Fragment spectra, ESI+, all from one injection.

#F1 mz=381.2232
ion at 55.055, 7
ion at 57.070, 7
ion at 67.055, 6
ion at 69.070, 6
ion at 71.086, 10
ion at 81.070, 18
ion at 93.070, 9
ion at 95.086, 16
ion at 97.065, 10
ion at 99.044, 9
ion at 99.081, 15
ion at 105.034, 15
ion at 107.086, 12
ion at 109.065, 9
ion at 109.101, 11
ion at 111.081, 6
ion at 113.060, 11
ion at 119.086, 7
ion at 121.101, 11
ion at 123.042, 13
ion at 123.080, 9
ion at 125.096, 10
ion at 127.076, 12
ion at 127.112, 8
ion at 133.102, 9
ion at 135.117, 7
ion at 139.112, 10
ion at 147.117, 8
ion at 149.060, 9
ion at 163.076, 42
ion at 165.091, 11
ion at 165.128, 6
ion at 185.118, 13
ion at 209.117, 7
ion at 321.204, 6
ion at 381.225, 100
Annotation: Best ion formula, uncertain: C19H34NaO6+. This ion alone may not settle the call. Confidence 0.80. Elutes at 233 s.
Assigned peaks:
  55.055: C4H7+
  57.070: C4H9+
  67.055: C5H7+
  69.070: C5H9+
  71.086: C5H11+
  81.070: C6H9+
  93.070: C7H9+
  95.086: C7H11+
  97.065: C6H9O+
  99.044: C5H7O2+
  99.081: C6H11O+
  105.034: C7H5O+
  107.086: C8H11+
  109.065: C7H9O+
  109.101: C8H13+
  111.081: C7H11O+
  113.060: C6H9O2+
  119.086: C9H11+
  121.101: C9H13+
  123.042: C5H8NaO2+
  125.096: C8H13O+
  127.076: C7H11O2+
  127.112: C8H15O+
  133.102: C10H13+
  135.117: C10H15+
  139.112: C9H15O+
  147.117: C11H15+
  149.060: C9H9O2+
  163.076: C10H11O2+
  165.091: C10H13O2+
  165.128: C11H17O+
  185.118: C10H17O3+
  209.117: C12H17O3+
  321.204: C17H30NaO4+ (C2H4O2 lost)
  381.225: precursor

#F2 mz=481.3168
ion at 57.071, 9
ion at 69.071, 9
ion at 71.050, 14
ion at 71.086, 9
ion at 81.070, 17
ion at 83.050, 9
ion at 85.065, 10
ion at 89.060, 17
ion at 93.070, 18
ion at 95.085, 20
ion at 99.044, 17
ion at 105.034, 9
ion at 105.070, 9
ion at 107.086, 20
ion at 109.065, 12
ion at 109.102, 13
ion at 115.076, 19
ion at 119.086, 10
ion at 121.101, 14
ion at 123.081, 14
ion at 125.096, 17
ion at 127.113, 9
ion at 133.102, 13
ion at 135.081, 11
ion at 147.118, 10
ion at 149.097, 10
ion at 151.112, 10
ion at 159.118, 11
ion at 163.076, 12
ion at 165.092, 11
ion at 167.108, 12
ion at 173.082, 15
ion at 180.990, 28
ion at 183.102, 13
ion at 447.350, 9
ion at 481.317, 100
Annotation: Composition C27H45O7+; not identified further. This scan alone may not settle the call. Confidence 0.94. Elutes at 238 s.
Assigned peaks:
  57.071: C4H9+
  69.071: C5H9+
  71.050: C4H7O+
  71.086: C5H11+
  81.070: C6H9+
  83.050: C5H7O+
  85.065: C5H9O+
  93.070: C7H9+
  95.085: C7H11+
  99.044: C5H7O2+
  105.034: C7H5O+
  105.070: C8H9+
  107.086: C8H11+
  109.065: C7H9O+
  109.102: C8H13+
  115.076: C6H11O2+
  119.086: C9H11+
  121.101: C9H13+
  125.096: C8H13O+
  127.113: C8H15O+
  133.102: C10H13+
  135.081: C9H11O+
  147.118: C11H15+
  149.097: C10H13O+
  151.112: C10H15O+
  159.118: C12H15+
  163.076: C10H11O2+
  165.092: C10H13O2+
  167.108: C10H15O2+
  173.082: C8H13O4+
  183.102: C10H15O3+
  481.317: precursor

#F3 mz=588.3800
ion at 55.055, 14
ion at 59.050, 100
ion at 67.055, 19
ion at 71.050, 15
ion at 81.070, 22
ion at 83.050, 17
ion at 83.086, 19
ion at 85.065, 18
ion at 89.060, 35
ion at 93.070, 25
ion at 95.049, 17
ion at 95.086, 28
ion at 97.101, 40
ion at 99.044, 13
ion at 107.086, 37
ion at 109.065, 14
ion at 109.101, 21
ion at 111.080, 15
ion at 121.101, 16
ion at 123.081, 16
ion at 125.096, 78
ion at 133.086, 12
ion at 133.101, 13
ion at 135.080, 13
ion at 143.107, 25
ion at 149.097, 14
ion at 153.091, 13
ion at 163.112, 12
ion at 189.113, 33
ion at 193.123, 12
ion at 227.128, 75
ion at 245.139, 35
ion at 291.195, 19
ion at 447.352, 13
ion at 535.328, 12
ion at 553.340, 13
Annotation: By mass alone: 149.097 C10H13O+, 133.101 C10H13+, 121.101 C9H13+, 109.101 C8H13+, 107.086 C8H11+, 97.101 C7H13+, 95.086 C7H11+, 93.070 C7H9+, 89.060 C4H9O2+, 83.086 C6H11+, 81.070 C6H9+, 67.055 C5H7+, 59.050 C3H7O+, 55.055 C4H7+. Commonly read as 89.060 (polyethylene glycol unit), though other structures fit. Elutes at 236 s.

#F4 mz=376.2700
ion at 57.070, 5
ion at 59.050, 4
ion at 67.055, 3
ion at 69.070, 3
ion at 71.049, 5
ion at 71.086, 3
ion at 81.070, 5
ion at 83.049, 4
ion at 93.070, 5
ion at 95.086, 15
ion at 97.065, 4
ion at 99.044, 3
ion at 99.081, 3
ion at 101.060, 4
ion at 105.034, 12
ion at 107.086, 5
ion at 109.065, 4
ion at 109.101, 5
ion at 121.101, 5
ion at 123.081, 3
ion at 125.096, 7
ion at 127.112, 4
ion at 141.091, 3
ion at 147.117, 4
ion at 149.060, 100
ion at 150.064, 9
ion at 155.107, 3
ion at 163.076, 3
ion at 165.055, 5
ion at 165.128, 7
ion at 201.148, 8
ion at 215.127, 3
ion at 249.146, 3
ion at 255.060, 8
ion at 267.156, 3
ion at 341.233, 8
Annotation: Ion C19H38NO6+, likely [M+NH4]+ of C19H34O6; structure open. Confidence 0.80. Elutes at 234 s.
Assigned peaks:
  57.070: C4H9+
  71.049: C4H7O+
  81.070: C6H9+
  83.049: C5H7O+
  93.070: C7H9+
  95.086: C7H11+
  105.034: C7H5O+
  107.086: C8H11+
  109.101: C8H13+
  121.101: C9H13+
  125.096: C8H13O+
  149.060: C9H9O2+
  165.055: C9H9O3+
  165.128: C11H17O+
  201.148: C11H21O3+
  341.233: C19H33O5+ (H2O + NH3 lost)

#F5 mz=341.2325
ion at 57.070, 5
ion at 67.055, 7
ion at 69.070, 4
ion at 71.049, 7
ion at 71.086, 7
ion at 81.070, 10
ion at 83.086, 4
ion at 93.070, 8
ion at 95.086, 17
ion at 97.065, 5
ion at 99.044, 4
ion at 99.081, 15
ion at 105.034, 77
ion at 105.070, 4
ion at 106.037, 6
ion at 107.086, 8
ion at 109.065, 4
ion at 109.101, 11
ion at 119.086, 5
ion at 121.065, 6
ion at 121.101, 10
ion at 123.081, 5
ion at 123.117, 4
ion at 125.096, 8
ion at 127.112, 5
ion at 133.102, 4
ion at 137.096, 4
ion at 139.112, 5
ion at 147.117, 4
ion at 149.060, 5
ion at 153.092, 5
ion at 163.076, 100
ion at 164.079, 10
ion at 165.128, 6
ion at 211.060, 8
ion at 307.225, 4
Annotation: Ion C19H33O5+, likely [M+H]+ of C19H32O5; structure open. Confidence 0.79. Elutes at 234 s.
Assigned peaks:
  57.070: C4H9+
  67.055: C5H7+
  71.049: C4H7O+
  71.086: C5H11+
  81.070: C6H9+
  83.086: C6H11+
  93.070: C7H9+
  95.086: C7H11+
  97.065: C6H9O+
  99.044: C5H7O2+
  99.081: C6H11O+
  105.034: C7H5O+
  107.086: C8H11+
  109.065: C7H9O+
  109.101: C8H13+
  119.086: C9H11+
  121.065: C8H9O+
  121.101: C9H13+
  123.117: C9H15+
  125.096: C8H13O+
  127.112: C8H15O+
  133.102: C10H13+
  139.112: C9H15O+
  149.060: C9H9O2+
  153.092: C9H13O2+
  163.076: C10H11O2+
  165.128: C11H17O+

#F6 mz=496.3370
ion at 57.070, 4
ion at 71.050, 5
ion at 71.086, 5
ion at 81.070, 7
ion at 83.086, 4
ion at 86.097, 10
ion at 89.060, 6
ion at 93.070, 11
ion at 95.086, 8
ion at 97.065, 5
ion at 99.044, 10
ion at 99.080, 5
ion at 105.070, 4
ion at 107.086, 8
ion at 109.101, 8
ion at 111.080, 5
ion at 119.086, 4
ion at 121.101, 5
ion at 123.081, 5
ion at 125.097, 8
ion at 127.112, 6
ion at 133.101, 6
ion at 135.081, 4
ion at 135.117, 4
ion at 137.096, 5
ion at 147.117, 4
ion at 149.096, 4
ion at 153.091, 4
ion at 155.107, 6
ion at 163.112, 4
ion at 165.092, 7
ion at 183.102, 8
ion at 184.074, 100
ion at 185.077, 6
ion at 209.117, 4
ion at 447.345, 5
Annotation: Composition C24H51NO7P+; not identified further. This scan alone may not settle the call. Confidence 0.96. Elutes at 239 s.
Assigned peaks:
  57.070: C4H9+
  71.050: C4H7O+
  71.086: C5H11+
  81.070: C6H9+
  83.086: C6H11+
  86.097: C5H12N+
  93.070: C7H9+
  95.086: C7H11+
  97.065: C6H9O+
  99.044: C5H7O2+
  99.080: C6H11O+
  107.086: C8H11+
  109.101: C8H13+
  111.080: C7H11O+
  119.086: C9H11+
  121.101: C9H13+
  125.097: C8H13O+
  127.112: C8H15O+
  133.101: C10H13+
  135.081: C9H11O+
  137.096: C9H13O+
  147.117: C11H15+
  153.091: C9H13O2+
  155.107: C9H15O2+
  165.092: C10H13O2+
  183.102: C10H15O3+
  184.074: C5H15NO4P+

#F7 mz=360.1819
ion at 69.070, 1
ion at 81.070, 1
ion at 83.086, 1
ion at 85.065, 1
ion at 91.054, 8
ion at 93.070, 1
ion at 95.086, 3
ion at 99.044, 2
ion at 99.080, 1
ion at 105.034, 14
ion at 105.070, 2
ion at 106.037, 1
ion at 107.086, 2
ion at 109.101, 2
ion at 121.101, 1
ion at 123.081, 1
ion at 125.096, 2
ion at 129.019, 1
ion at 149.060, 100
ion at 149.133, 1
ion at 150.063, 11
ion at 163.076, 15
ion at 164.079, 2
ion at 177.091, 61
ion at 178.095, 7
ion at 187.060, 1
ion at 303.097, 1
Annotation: Ion C20H26NO5+, likely [M+NH4]+ of C20H22O5; structure open. Confidence 0.87. Elutes at 238 s.
Chance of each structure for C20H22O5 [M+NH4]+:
  Di(propylene glycol) dibenzoate, CC(COCC(C)OC(=O)c1ccccc1)OC(=O)c1ccccc1, p=0.05
  O=C(CCc1ccccc1)OCCOCCOC(=O)c1ccccc1 (in silico), p=0.05
  not listed, p=0.90
Assigned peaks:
  91.054: C7H7+
  105.034: C7H5O+
  149.060: C9H9O2+
  163.076: C10H11O2+
  177.091: C11H13O2+

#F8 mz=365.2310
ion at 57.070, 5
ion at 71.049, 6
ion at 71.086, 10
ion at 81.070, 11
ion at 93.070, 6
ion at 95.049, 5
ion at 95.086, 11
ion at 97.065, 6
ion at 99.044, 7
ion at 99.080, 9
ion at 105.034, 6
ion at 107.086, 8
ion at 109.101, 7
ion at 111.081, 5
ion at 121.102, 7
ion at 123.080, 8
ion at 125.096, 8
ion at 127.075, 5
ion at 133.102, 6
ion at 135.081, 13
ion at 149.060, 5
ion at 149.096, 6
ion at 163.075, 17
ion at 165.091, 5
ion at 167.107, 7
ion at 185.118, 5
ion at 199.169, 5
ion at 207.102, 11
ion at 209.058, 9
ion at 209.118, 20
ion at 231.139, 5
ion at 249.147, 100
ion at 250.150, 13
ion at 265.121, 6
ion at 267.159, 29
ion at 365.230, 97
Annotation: Best ion formula, uncertain: C21H33O5+. This scan alone may not settle the call. Confidence 0.76. Elutes at 234 s.
Assigned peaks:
  57.070: C4H9+
  71.049: C4H7O+
  71.086: C5H11+
  81.070: C6H9+
  93.070: C7H9+
  95.049: C6H7O+
  95.086: C7H11+
  97.065: C6H9O+
  99.044: C5H7O2+
  99.080: C6H11O+
  105.034: C7H5O+
  107.086: C8H11+
  109.101: C8H13+
  111.081: C7H11O+
  121.102: C9H13+
  125.096: C8H13O+
  127.075: C7H11O2+
  133.102: C10H13+
  135.081: C9H11O+
  149.060: C9H9O2+
  149.096: C10H13O+
  163.075: C10H11O2+
  165.091: C10H13O2+
  167.107: C10H15O2+
  185.118: C10H17O3+
  199.169: C12H23O2+
  207.102: C12H15O3+
  209.118: C12H17O3+
  231.139: C15H19O2+
  267.159: C15H23O4+ (C6H10O lost)
  365.230: precursor

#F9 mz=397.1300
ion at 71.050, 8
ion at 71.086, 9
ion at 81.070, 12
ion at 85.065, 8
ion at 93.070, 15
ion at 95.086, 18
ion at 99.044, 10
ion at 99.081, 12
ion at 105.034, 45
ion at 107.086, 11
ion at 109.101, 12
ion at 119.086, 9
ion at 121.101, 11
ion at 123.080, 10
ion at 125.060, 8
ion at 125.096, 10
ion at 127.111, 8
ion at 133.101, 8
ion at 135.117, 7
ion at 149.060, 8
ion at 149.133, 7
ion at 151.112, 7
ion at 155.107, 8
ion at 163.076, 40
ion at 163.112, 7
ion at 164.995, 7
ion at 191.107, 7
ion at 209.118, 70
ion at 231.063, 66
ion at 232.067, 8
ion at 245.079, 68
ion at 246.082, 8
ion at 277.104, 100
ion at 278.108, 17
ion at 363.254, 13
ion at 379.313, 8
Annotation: By mass alone: 151.112 C10H15O+, 149.133 C11H17+, 135.117 C10H15+, 133.101 C10H13+, 121.101 C9H13+, 119.086 C9H11+, 109.101 C8H13+, 107.086 C8H11+, 95.086 C7H11+, 93.070 C7H9+, 81.070 C6H9+, 71.086 C5H11+. Elutes at 234 s.

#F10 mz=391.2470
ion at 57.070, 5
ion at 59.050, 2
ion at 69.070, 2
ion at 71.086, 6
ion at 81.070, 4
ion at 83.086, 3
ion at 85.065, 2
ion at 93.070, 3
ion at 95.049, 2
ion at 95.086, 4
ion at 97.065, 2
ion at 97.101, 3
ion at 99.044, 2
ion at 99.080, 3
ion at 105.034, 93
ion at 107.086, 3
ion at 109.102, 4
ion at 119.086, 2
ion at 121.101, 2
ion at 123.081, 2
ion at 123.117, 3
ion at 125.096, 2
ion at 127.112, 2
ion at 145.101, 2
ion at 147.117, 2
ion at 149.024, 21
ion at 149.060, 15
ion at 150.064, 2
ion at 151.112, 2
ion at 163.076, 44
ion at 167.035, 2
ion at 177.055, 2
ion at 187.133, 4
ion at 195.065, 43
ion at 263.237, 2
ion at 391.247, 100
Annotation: Ion C21H36NaO5+, likely [M+Na]+ of C21H36O5; structure open. This scan alone may not settle the call. Confidence 0.84. Elutes at 237 s.
Assigned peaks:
  57.070: C4H9+
  71.086: C5H11+
  81.070: C6H9+
  95.086: C7H11+
  105.034: C7H5O+
  149.024: C8H5O3+
  149.060: C9H9O2+
  163.076: C10H11O2+
  187.133: C10H19O3+
  195.065: C10H11O4+
  391.247: precursor

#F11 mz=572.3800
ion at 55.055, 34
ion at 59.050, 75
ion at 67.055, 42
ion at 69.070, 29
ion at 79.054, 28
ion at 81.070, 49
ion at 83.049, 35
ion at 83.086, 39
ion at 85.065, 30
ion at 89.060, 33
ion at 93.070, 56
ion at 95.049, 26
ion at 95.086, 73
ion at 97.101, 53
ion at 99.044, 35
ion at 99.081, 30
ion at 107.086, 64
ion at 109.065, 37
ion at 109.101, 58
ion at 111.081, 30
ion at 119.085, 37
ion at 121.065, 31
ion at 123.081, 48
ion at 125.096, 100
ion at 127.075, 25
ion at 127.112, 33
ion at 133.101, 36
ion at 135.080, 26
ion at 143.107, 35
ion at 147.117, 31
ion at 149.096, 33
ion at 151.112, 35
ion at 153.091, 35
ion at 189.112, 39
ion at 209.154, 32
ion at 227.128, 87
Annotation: Best ion formula, uncertain: C30H54NO9+. This scan alone may not settle the call. Confidence 0.70. Elutes at 234 s.
Assigned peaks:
  55.055: C4H7+
  59.050: C3H7O+
  67.055: C5H7+
  69.070: C5H9+
  79.054: C6H7+
  81.070: C6H9+
  83.049: C5H7O+
  83.086: C6H11+
  85.065: C5H9O+
  89.060: C4H9O2+
  93.070: C7H9+
  95.049: C6H7O+
  95.086: C7H11+
  97.101: C7H13+
  99.044: C5H7O2+
  99.081: C6H11O+
  107.086: C8H11+
  109.065: C7H9O+
  109.101: C8H13+
  111.081: C7H11O+
  119.085: C9H11+
  121.065: C8H9O+
  125.096: C8H13O+
  127.075: C7H11O2+
  127.112: C8H15O+
  133.101: C10H13+
  135.080: C9H11O+
  143.107: C8H15O2+
  147.117: C11H15+
  149.096: C10H13O+
  151.112: C10H15O+
  153.091: C9H13O2+
  189.112: C9H17O4+
  209.154: C13H21O2+
  227.128: C12H19O4+

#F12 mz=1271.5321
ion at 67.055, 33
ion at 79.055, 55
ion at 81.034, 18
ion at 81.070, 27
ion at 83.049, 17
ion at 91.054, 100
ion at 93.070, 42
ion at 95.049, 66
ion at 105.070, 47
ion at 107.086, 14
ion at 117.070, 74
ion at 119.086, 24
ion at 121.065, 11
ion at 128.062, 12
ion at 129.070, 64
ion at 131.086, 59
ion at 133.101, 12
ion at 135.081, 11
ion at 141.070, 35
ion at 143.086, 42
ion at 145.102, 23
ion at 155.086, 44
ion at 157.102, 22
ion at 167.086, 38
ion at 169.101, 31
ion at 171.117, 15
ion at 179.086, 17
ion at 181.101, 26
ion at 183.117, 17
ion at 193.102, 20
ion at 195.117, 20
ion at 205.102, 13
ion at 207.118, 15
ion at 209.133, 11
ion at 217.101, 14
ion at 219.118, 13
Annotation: By mass alone: 171.117 C13H15+, 169.101 C13H13+, 157.102 C12H13+, 155.086 C12H11+, 145.102 C11H13+, 143.086 C11H11+, 141.070 C11H9+, 133.101 C10H13+, 131.086 C10H11+, 129.070 C10H9+, 119.086 C9H11+, 117.070 C9H9+, 107.086 C8H11+, 105.070 C8H9+, 93.070 C7H9+, 91.054 C7H7+, 81.070 C6H9+, 79.055 C6H7+, 67.055 C5H7+. Commonly read as 91.054 (benzyl or tropylium), though other structures fit. Elutes at 236 s.

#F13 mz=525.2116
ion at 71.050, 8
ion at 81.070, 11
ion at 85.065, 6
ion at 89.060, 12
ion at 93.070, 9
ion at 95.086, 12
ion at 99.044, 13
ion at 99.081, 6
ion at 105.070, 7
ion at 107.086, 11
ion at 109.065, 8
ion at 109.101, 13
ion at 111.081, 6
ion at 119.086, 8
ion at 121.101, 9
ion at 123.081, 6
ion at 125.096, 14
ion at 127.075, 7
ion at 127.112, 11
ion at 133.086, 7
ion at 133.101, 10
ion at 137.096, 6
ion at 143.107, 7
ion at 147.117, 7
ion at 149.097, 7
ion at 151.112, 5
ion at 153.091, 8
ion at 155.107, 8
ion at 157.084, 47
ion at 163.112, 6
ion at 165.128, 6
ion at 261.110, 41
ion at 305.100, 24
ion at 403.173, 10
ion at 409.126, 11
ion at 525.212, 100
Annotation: Ion C27H34NaO9+, likely [M+Na]+ of C27H34O9; structure open. This scan alone may not settle the call. Confidence 0.83. Elutes at 236 s.
Assigned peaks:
  71.050: C4H7O+
  81.070: C6H9+
  85.065: C5H9O+
  89.060: C4H9O2+
  93.070: C7H9+
  95.086: C7H11+
  99.044: C5H7O2+
  99.081: C6H11O+
  105.070: C8H9+
  107.086: C8H11+
  109.065: C7H9O+
  109.101: C8H13+
  111.081: C7H11O+
  119.086: C9H11+
  121.101: C9H13+
  125.096: C8H13O+
  127.075: C7H11O2+
  127.112: C8H15O+
  133.086: C6H13O3+
  133.101: C10H13+
  137.096: C9H13O+
  143.107: C8H15O2+
  147.117: C11H15+
  149.097: C10H13O+
  151.112: C10H15O+
  153.091: C9H13O2+
  155.107: C9H15O2+
  157.084: C6H14NaO3+
  163.112: C11H15O+
  165.128: C11H17O+
  261.110: C13H18NaO4+
  305.100: C14H18NaO6+
  409.126: C21H22NaO7+
  525.212: precursor

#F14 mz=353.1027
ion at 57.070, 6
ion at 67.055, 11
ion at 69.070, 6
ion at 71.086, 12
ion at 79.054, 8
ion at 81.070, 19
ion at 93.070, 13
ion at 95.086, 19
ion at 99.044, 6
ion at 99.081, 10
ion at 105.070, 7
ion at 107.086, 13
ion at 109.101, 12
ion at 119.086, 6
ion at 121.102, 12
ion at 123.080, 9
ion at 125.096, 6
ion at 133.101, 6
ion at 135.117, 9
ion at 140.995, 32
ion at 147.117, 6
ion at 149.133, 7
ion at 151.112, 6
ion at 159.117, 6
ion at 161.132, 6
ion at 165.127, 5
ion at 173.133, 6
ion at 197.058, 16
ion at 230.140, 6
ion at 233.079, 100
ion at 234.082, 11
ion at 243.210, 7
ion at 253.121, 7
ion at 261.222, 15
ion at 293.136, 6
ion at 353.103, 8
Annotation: Best ion formula, uncertain: C18H18NaO6+. Confidence 0.65. Elutes at 235 s.
Assigned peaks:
  57.070: C4H9+
  67.055: C5H7+
  69.070: C5H9+
  71.086: C5H11+
  79.054: C6H7+
  81.070: C6H9+
  93.070: C7H9+
  95.086: C7H11+
  99.044: C5H7O2+
  99.081: C6H11O+
  105.070: C8H9+
  107.086: C8H11+
  109.101: C8H13+
  119.086: C9H11+
  121.102: C9H13+
  125.096: C8H13O+
  133.101: C10H13+
  135.117: C10H15+
  147.117: C11H15+
  151.112: C10H15O+
  159.117: C12H15+
  197.058: C11H10NaO2+
  233.079: C11H14NaO4+
  253.121: C15H18NaO2+ (C3O4 lost)
  353.103: precursor

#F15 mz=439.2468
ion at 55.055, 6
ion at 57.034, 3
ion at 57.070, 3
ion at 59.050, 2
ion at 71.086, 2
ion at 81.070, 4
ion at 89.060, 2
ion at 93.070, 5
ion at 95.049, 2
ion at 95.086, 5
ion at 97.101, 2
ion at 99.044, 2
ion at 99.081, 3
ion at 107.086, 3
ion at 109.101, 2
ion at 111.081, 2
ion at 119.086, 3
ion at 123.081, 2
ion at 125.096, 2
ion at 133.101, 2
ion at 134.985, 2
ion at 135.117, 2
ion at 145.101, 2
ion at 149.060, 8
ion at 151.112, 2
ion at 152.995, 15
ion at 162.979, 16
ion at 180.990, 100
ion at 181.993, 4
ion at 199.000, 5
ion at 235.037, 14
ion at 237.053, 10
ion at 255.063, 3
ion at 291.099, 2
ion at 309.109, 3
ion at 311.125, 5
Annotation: Best ion formula, uncertain: C20H40O8P+. This scan alone may not settle the call. Confidence 0.73. Elutes at 237 s.
Assigned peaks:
  55.055: C4H7+
  81.070: C6H9+
  93.070: C7H9+
  95.086: C7H11+
  149.060: C9H9O2+
  152.995: C3H6O5P+
  162.979: C4H4O5P+
  180.990: C4H6O6P+
  199.000: C4H8O7P+
  235.037: C8H12O6P+
  237.053: C8H14O6P+
  311.125: C12H24O7P+

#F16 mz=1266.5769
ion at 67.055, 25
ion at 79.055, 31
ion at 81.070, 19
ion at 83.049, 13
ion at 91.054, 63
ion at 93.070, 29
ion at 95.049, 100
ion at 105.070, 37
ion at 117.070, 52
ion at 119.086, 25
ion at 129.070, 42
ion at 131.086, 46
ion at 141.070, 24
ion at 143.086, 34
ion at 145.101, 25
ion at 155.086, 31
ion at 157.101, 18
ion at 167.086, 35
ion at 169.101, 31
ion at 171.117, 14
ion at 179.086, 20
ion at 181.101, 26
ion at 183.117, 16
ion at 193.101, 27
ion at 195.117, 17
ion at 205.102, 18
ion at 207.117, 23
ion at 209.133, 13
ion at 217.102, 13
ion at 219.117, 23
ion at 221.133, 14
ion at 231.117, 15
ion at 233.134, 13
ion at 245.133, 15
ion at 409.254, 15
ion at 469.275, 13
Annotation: By mass alone: 171.117 C13H15+, 169.101 C13H13+, 157.101 C12H13+, 155.086 C12H11+, 145.101 C11H13+, 143.086 C11H11+, 141.070 C11H9+, 131.086 C10H11+, 129.070 C10H9+, 119.086 C9H11+, 117.070 C9H9+, 105.070 C8H9+, 93.070 C7H9+, 91.054 C7H7+, 81.070 C6H9+, 79.055 C6H7+, 67.055 C5H7+. Commonly read as 91.054 (benzyl or tropylium), though other structures fit. Elutes at 235 s.

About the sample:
Sample origin: Homo sapiens
MS platform: Q Exactive
Sample metadata: method: C18 reverse phase, positive ESI, Q Exactive; time: day 1; material: arm skin swab; extract: ethanol-water (9:1)
